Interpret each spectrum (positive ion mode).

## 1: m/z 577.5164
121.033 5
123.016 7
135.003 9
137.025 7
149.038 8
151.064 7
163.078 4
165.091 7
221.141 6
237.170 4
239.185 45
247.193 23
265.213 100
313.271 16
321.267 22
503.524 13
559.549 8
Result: Tentative composition C37H69O4+. A better scan would help confirm this. RT 70.4 min.

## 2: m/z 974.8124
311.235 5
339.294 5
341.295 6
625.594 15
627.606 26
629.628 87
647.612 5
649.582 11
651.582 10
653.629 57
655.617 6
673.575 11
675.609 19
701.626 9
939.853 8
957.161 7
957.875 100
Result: Tentative composition C63H108NO6+. RT 70.4 min.

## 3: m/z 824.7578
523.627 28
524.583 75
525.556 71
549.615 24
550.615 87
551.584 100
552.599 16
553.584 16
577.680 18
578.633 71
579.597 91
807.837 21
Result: Tentative composition C51H100NO6+. The selected precursor is its M+2 isotope peak. RT 70.4 min.

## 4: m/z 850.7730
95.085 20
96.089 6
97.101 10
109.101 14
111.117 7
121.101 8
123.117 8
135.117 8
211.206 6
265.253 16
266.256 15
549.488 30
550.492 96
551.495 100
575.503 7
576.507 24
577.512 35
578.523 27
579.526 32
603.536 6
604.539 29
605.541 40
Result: Tentative composition C53H102NO6+. The selected precursor is its M+2 isotope peak. RT 70.4 min.

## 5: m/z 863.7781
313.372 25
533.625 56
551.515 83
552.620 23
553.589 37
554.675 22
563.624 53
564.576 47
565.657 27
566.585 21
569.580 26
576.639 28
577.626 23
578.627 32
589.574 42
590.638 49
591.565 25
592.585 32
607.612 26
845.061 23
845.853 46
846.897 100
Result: Tentative composition C53H103N2O6+. This ion alone may not settle the call. RT 70.4 min.

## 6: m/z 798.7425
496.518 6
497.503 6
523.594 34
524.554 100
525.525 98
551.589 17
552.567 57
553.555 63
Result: Tentative composition C49H98NO6+. RT 70.4 min.

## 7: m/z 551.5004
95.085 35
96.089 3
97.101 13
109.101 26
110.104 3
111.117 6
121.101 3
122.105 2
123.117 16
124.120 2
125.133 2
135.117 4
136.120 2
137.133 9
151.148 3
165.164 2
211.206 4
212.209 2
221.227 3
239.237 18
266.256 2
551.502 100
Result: Tentative composition C35H67O4+. A better scan would help confirm this. (p = 0.85). RT 70.5 min.
Fragment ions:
- 95.085 C7H11+
- 97.101 C7H13+
- 109.101 C8H13+
- 111.117 C8H15+
- 121.101 C9H13+
- 123.117 C9H15+
- 125.133 C9H17+
- 135.117 C10H15+
- 137.133 C10H17+
- 151.148 C11H19+
- 165.164 C12H21+
- 211.206 C14H27O+
- 221.227 C16H29+
- 239.237 C16H31O+
- 551.502 C35H67O4+ (precursor)

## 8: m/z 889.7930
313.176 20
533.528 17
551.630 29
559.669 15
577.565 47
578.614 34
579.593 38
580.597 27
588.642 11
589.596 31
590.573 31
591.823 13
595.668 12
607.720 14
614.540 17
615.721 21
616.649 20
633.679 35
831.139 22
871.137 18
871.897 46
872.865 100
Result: Tentative composition C55H105N2O6+. This ion alone may not settle the call. RT 70.5 min.

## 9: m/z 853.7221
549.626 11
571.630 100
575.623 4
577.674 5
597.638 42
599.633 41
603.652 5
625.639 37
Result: The ion is C53H98NaO6+. A better scan would help confirm this. RT 70.5 min.

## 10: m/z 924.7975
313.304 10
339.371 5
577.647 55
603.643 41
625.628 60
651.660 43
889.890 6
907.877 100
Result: Tentative composition C59H106NO6+. RT 70.5 min.

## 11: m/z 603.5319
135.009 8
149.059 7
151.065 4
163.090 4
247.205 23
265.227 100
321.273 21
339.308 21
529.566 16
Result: The ion is C39H71O4+. A better scan would help confirm this. Much of the strong signal is not assigned to this ion. RT 70.6 min.

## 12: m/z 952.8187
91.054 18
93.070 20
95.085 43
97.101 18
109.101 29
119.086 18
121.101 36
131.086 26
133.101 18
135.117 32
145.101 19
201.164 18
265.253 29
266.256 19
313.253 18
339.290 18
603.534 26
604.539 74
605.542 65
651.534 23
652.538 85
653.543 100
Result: The ion is C61H108NO6+. The selected precursor is its M+2 isotope peak. (p = 0.95). RT 70.6 min.

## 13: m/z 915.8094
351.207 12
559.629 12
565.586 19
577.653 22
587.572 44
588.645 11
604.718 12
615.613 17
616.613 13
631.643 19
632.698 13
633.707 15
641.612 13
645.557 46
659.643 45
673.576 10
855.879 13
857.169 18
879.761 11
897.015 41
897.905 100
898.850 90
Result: Tentative composition C57H107N2O6+. This ion alone may not settle the call. RT 70.6 min.

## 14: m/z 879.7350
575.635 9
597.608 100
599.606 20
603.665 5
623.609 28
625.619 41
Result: The ion is C55H100NaO6+. A better scan would help confirm this. RT 70.6 min.

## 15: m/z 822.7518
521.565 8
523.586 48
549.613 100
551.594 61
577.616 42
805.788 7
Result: Tentative composition C51H100NO6+. RT 70.7 min.

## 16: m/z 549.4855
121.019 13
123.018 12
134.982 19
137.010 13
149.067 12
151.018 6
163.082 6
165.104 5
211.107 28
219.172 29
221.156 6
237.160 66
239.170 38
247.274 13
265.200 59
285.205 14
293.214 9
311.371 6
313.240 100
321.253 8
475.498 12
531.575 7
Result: The ion is C35H65O4+. A better scan would help confirm this. Much of the strong signal is not assigned to this ion. RT 70.7 min.

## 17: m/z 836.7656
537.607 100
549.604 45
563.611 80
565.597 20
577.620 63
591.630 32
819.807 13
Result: Tentative composition C52H102NO6+. A better scan would help confirm this. RT 70.7 min.

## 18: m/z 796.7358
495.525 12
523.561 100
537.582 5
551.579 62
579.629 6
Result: Tentative composition C49H98NO6+. RT 70.7 min.

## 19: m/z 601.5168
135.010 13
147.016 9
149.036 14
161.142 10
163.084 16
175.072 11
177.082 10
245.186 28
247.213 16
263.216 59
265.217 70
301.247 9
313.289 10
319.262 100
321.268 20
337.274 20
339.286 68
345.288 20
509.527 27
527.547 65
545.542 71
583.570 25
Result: Tentative composition C39H69O4+. RT 70.8 min.

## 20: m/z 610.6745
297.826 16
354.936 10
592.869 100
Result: Likely inorganic or metal-containing ion. (p = 0.65). RT 70.8 min.

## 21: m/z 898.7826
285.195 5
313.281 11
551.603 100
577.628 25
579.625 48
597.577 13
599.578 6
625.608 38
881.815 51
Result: Tentative composition C57H104NO6+. RT 70.8 min.

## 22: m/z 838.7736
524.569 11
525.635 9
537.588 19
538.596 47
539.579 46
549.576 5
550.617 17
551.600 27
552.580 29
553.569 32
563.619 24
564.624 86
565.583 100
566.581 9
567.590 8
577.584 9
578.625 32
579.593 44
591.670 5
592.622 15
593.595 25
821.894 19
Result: Tentative composition C52H102NO6+. The selected precursor is its M+2 isotope peak. RT 70.8 min.

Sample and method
Sample origin: Homo sapiens
Acquired on: LTQ Orbitrap Velos
Study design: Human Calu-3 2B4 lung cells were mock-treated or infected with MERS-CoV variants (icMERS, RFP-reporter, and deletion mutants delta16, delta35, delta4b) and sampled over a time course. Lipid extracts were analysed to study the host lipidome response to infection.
Method: lipidomics, positive mode
Material: Calu-3 2B4 cells
Treatment: MERS-CoV expressing RFP infection
Time: 12 hours
Data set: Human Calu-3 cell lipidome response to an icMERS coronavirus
